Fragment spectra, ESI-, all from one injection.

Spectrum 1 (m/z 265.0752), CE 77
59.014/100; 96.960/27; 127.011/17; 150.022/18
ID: Best ion formula, uncertain: C10H17O6S-. RT = 1091 s.
Peaks: m/z 96.960 HO4S-; m/z 59.014 C2H3O2-

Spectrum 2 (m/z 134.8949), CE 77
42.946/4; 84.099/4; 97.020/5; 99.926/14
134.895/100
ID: Likely inorganic or metal-containing ion. A better scan would help confirm this. RT = 1091 s

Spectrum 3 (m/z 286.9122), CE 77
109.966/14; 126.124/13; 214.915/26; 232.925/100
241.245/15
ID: Likely inorganic or metal-containing ion. RT = 1088 s

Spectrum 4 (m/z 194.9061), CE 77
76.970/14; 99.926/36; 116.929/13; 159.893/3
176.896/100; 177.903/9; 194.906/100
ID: Likely inorganic or metal-containing ion. RT = 1093 s

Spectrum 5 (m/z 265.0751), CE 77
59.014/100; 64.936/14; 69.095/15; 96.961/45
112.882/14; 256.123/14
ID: Best ion formula, uncertain: C10H17O6S-. RT = 1094 s.
Peaks: m/z 96.961 HO4S-; m/z 59.014 C2H3O2-

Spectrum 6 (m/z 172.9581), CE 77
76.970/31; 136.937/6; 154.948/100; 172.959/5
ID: Best ion formula, uncertain: C2H5O5S2-. A better scan would help confirm this. RT = 1093 s.
Peaks: m/z 172.959 precursor; m/z 154.948 C2H3O4S2- (loss of H2O); m/z 136.937 C2HO3S2- (loss of 2 H2O); m/z 76.970 CHO2S- (loss of CH4O3S)

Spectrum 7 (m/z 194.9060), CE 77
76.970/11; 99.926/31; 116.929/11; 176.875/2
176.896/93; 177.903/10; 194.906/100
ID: Likely inorganic or metal-containing ion. RT = 1089 s

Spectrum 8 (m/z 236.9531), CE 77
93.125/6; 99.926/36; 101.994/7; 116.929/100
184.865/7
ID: Likely inorganic or metal-containing ion. RT = 1094 s

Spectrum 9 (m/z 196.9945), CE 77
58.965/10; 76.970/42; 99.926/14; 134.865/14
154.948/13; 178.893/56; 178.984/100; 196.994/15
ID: Likely inorganic or metal-containing ion. RT = 1093 s

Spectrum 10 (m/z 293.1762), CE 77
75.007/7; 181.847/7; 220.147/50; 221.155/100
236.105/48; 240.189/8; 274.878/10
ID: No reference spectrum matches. Formula candidates: C17H25O4- 0.89. RT = 1090 s

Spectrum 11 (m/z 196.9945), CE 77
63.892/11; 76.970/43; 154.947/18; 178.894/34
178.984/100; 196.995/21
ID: Likely inorganic or metal-containing ion. RT = 1089 s

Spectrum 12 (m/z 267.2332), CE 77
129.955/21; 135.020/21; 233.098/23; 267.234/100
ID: Best ion formula, uncertain: C17H31O2-. RT = 1095 s

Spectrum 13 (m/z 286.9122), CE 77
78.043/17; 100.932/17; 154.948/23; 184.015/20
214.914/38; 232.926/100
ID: Likely inorganic or metal-containing ion. A better scan would help confirm this. RT = 1092 s

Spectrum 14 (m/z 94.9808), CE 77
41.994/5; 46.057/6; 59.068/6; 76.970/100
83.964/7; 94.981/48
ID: The ion is CH3O3S-. A better scan would help confirm this. RT = 1092 s.
Structure candidates for CH4O3S [M-H]-, most likely first: Methanesulfonic acid, CS(=O)(=O)O (0.26); C=S(=O)(O)O (0.05); hydroxymethanesulfinic acid, O=S(O)CO (0.03); not listed (0.66)
Peaks: m/z 94.981 precursor; m/z 76.970 CHO2S- (loss of H2O)

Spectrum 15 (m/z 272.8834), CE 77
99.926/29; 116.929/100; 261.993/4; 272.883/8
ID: Likely inorganic or metal-containing ion. A better scan would help confirm this. RT = 1088 s

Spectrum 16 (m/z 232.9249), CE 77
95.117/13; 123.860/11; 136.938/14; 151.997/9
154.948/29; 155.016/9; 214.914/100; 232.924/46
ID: Likely inorganic or metal-containing ion. RT = 1093 s

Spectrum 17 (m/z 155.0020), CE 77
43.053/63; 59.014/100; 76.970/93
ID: Best ion formula, uncertain: C3H7O5S-. RT = 1092 s.
Peaks: m/z 76.970 CHO2S- (loss of C2H6O3); m/z 59.014 C2H3O2- (loss of CH4O3S)

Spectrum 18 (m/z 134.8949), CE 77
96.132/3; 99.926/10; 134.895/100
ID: Likely inorganic or metal-containing ion. A better scan would help confirm this. RT = 1095 s

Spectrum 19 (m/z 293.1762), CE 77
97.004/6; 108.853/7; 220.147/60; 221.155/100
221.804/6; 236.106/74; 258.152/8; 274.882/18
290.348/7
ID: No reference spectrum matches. Formula candidates: C17H25O4- 0.86. RT = 1094 s

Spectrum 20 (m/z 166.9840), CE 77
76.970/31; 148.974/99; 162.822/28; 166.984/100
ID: Best ion formula, uncertain: C4H7O3S2-. A better scan would help confirm this. RT = 1093 s.
Structure candidates for C4H8O3S2 [M-H]-, most likely first: 2,3-bis(sulfanyl)oxolane-2,4-diol, OC1COC(O)(S)C1S (0.05); CSS(=O)(=O)C=CCO (in silico) (0.04); 2-hydroxy-2-(2-sulfanylethylsulfanyl)acetic acid, O=C(O)C(O)SCCS (0.03); not listed (0.88)
Peaks: m/z 166.984 precursor; m/z 148.974 C4H5O2S2- (loss of H2O); m/z 76.970 CHO2S- (loss of C3H6OS)

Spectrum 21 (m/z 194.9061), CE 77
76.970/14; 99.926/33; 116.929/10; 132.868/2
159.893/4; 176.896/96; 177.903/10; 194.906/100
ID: Likely inorganic or metal-containing ion. RT = 1096 s

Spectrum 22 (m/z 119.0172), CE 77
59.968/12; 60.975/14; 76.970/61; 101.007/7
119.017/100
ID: Best ion formula, uncertain: C4H7O2S-. Likely class: Sulfonyls. RT = 1095 s.
Peaks: m/z 119.017 precursor; m/z 101.007 C4H5OS- (loss of H2O); m/z 76.970 CHO2S- (loss of C3H6); m/z 60.975 CHOS- (loss of C3H6O)

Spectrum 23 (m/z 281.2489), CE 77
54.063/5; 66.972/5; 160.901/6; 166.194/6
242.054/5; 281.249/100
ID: The ion is C18H33O2-. RT = 1095 s

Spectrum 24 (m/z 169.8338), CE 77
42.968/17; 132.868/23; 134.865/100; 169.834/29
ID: Likely inorganic or metal-containing ion. RT = 1088 s

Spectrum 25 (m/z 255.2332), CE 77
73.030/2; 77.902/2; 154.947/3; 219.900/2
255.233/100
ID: Best ion formula, uncertain: C16H31O2-. RT = 1095 s

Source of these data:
Sample origin: Escherichia coli
Mass spectrometer: Thermo Orbitrap Exploris 240
Run details: material: bacterial cell pellet; time: 0 h; strain: clinical isolate; dose: 4x MIC
Dataset: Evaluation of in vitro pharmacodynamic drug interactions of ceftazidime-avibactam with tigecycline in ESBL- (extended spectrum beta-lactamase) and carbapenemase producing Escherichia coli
